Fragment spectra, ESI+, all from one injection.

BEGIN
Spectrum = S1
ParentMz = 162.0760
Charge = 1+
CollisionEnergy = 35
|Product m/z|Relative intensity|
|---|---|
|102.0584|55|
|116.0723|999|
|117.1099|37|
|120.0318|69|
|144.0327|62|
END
Best ion formula, uncertain: C6H12NO4+. Retention 555 s.

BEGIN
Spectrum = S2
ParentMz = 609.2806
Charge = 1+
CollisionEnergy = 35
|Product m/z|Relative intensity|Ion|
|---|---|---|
|195.0706|146||
|236.1474|78|C10H22NO5+|
|365.2556|125||
|368.2050|119|C19H30NO6+|
|397.2073|999||
|434.1389|26||
|436.2807|119|C28H38NO3+|
|448.2195|893||
|577.2192|253||
|591.2742|35||
END
[M+H]+ of C33H40N2O9; a weak lead is Reserpine, COC(=O)C1C2CC3c4[nH]c5cc(OC)ccc5c4CCN3CC2CC(OC(=O)c2cc(OC)c(OC)c(OC)c2)C1OC or something close to it. Estimated probability 0.67. Retention 555 s.
Ranked candidates for C33H40N2O9 [M+H]+: Reserpine, COC(=O)C1C2CC3c4[nH]c5cc(OC)ccc5c4CCN3CC2CC(OC(=O)c2cc(OC)c(OC)c(OC)c2)C1OC, p=44%; Methoserpidine, COC(=O)C1C2CC3c4[nH]c5ccc(OC)cc5c4CCN3CC2CC(OC(=O)c2cc(OC)c(OC)c(OC)c2)C1OC, p=12%; other, p=44%

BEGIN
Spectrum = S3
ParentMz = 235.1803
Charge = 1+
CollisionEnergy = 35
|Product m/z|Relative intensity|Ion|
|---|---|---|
|86.0471|999||
|87.1179|51|C6H15+|
END
Best ion formula, uncertain: C14H23N2O+. Estimated probability 0.61. Retention 554 s.

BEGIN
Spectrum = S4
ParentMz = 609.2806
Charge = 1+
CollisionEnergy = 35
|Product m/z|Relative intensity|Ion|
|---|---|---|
|195.1711|145||
|236.0967|80||
|365.1992|127||
|368.1717|97|C18H26NO7+|
|395.2094|28||
|397.2266|999|C27H29N2O+|
|434.3243|30||
|436.2025|147||
|448.2488|946|C28H34NO4+|
|577.2963|231||
END
[M+H]+ of C33H40N2O9; best candidate, uncertain: Reserpine, COC(=O)C1C2CC3c4[nH]c5cc(OC)ccc5c4CCN3CC2CC(OC(=O)c2cc(OC)c(OC)c(OC)c2)C1OC. A better scan would help confirm this. Estimated probability 0.56. Retention 551 s.
Ranked candidates for C33H40N2O9 [M+H]+: Reserpine, COC(=O)C1C2CC3c4[nH]c5cc(OC)ccc5c4CCN3CC2CC(OC(=O)c2cc(OC)c(OC)c(OC)c2)C1OC, p=56%; Methoserpidine, COC(=O)C1C2CC3c4[nH]c5ccc(OC)cc5c4CCN3CC2CC(OC(=O)c2cc(OC)c(OC)c(OC)c2)C1OC, p=8%; other, p=36%

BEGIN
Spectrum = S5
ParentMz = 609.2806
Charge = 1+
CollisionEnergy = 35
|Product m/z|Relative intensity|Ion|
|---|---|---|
|195.0994|166|C6H15N2O5+|
|236.1316|78||
|365.2105|118||
|368.2014|103|C26H26NO+|
|397.2471|999||
|436.2539|122||
|448.2240|932||
|577.2598|240|C32H37N2O8+ (loss of CH4O)|
|591.1962|30||
|592.2545|33||
END
[M+H]+ of C33H40N2O9; best candidate, uncertain: Reserpine, COC(=O)C1C2CC3c4[nH]c5cc(OC)ccc5c4CCN3CC2CC(OC(=O)c2cc(OC)c(OC)c(OC)c2)C1OC. A better scan would help confirm this. Estimated probability 0.56. Retention 554 s.
Ranked candidates for C33H40N2O9 [M+H]+: Reserpine, COC(=O)C1C2CC3c4[nH]c5cc(OC)ccc5c4CCN3CC2CC(OC(=O)c2cc(OC)c(OC)c(OC)c2)C1OC, p=56%; Methoserpidine, COC(=O)C1C2CC3c4[nH]c5ccc(OC)cc5c4CCN3CC2CC(OC(=O)c2cc(OC)c(OC)c(OC)c2)C1OC, p=7%; other, p=37%

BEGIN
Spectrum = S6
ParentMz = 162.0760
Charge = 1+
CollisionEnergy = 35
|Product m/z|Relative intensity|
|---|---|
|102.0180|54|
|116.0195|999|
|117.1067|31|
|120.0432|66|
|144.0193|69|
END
Best ion formula, uncertain: C6H12NO4+. A better scan would help confirm this. Much of the strong signal is not assigned to this ion. Retention 561 s.

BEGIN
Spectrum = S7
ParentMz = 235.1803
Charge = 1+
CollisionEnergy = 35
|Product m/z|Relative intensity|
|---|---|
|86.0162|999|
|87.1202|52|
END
Best ion formula, uncertain: C14H23N2O+. Estimated probability 0.55. Retention 561 s.

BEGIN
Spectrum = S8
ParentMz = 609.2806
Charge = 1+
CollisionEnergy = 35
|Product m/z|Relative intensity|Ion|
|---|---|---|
|195.1102|158||
|236.1900|78||
|365.1786|120|C16H29O9+|
|368.3138|98||
|397.2205|999||
|434.3237|30||
|436.1981|135|C22H30NO8+|
|448.2513|933||
|577.2835|245||
|591.3296|28||
END
[M+H]+ of C33H40N2O9; best candidate, uncertain: Reserpine, COC(=O)C1C2CC3c4[nH]c5cc(OC)ccc5c4CCN3CC2CC(OC(=O)c2cc(OC)c(OC)c(OC)c2)C1OC. A better scan would help confirm this. Estimated probability 0.54. Retention 557 s.
Ranked candidates for C33H40N2O9 [M+H]+: Reserpine, COC(=O)C1C2CC3c4[nH]c5cc(OC)ccc5c4CCN3CC2CC(OC(=O)c2cc(OC)c(OC)c(OC)c2)C1OC, p=54%; Methoserpidine, COC(=O)C1C2CC3c4[nH]c5ccc(OC)cc5c4CCN3CC2CC(OC(=O)c2cc(OC)c(OC)c(OC)c2)C1OC, p=7%; other, p=39%

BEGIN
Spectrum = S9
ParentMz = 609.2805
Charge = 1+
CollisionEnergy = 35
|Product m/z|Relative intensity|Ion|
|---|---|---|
|174.1321|32||
|195.0571|135|C12H7N2O+|
|236.1907|80||
|365.1962|140|C20H29O6+|
|368.2113|102||
|397.2468|999||
|434.2422|37||
|436.2211|115||
|448.1892|916|C30H26NO3+|
|577.2521|243|C32H37N2O8+ (loss of CH4O)|
END
[M+H]+ of C33H40N2O9; a weak lead is Reserpine, COC(=O)C1C2CC3c4[nH]c5cc(OC)ccc5c4CCN3CC2CC(OC(=O)c2cc(OC)c(OC)c(OC)c2)C1OC or something close to it. Estimated probability 0.67. Retention 552 s.
Ranked candidates for C33H40N2O9 [M+H]+: Reserpine, COC(=O)C1C2CC3c4[nH]c5cc(OC)ccc5c4CCN3CC2CC(OC(=O)c2cc(OC)c(OC)c(OC)c2)C1OC, p=44%; Methoserpidine, COC(=O)C1C2CC3c4[nH]c5ccc(OC)cc5c4CCN3CC2CC(OC(=O)c2cc(OC)c(OC)c(OC)c2)C1OC, p=22%; other, p=34%

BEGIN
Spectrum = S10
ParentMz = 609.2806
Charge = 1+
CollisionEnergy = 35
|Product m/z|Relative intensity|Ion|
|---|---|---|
|195.1915|168||
|365.2305|130||
|368.2927|102||
|395.3171|176||
|397.1989|998||
|398.2483|217|C28H32NO+|
|436.1718|146||
|448.2650|999||
|449.3195|180||
|577.2728|210||
END
[M+H]+ of C33H40N2O9; best candidate, uncertain: Reserpine, COC(=O)C1C2CC3c4[nH]c5cc(OC)ccc5c4CCN3CC2CC(OC(=O)c2cc(OC)c(OC)c(OC)c2)C1OC. A better scan would help confirm this. Estimated probability 0.58. Retention 558 s.
Ranked candidates for C33H40N2O9 [M+H]+: Reserpine, COC(=O)C1C2CC3c4[nH]c5cc(OC)ccc5c4CCN3CC2CC(OC(=O)c2cc(OC)c(OC)c(OC)c2)C1OC, p=58%; other, p=42%

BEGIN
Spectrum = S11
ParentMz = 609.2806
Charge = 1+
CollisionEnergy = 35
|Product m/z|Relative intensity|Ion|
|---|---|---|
|195.1129|190|C10H15N2O2+|
|365.2112|146|C24H29O3+|
|368.2184|121||
|395.2573|166||
|397.2451|981||
|398.2697|220|C25H36NO3+|
|436.1387|127|C24H22NO7+|
|448.1970|999|C23H30NO8+|
|449.3257|242||
|577.2674|241||
END
[M+H]+ of C33H40N2O9; best candidate, uncertain: Reserpine, COC(=O)C1C2CC3c4[nH]c5cc(OC)ccc5c4CCN3CC2CC(OC(=O)c2cc(OC)c(OC)c(OC)c2)C1OC. A better scan would help confirm this. Estimated probability 0.57. Retention 560 s.
Ranked candidates for C33H40N2O9 [M+H]+: Reserpine, COC(=O)C1C2CC3c4[nH]c5cc(OC)ccc5c4CCN3CC2CC(OC(=O)c2cc(OC)c(OC)c(OC)c2)C1OC, p=57%; other, p=43%

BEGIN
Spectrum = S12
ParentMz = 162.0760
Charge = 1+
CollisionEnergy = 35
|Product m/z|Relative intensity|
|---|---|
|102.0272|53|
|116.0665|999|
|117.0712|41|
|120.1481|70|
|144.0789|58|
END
Best ion formula, uncertain: C6H12NO4+. Much of the strong signal is not assigned to this ion. Retention 559 s.

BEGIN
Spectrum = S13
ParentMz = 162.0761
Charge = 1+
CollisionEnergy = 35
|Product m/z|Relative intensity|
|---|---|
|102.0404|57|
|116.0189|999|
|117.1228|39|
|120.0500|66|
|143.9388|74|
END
Composition C6H12NO4+; not identified further. A better scan would help confirm this. Much of the strong signal is not assigned to this ion. Retention 553 s.

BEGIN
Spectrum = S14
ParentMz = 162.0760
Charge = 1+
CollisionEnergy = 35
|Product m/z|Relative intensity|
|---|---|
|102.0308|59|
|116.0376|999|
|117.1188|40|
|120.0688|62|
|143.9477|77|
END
Best ion formula, uncertain: C6H12NO4+. A better scan would help confirm this. Much of the strong signal is not assigned to this ion. Retention 558 s.

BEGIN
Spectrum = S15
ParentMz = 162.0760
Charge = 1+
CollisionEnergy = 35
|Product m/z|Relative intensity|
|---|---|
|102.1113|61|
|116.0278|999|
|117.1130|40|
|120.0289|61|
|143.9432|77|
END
Best ion formula, uncertain: C6H12NO4+. A better scan would help confirm this. Much of the strong signal is not assigned to this ion. Retention 556 s.

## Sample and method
Species named by the depositors: Cucurbita maxima
Instrument: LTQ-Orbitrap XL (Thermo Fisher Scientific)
Sample metadata: treatment: boiled; tissue: fruit; organism: Cucurbita maxima
Project: LC-MS analysis of boiled squash
Accession: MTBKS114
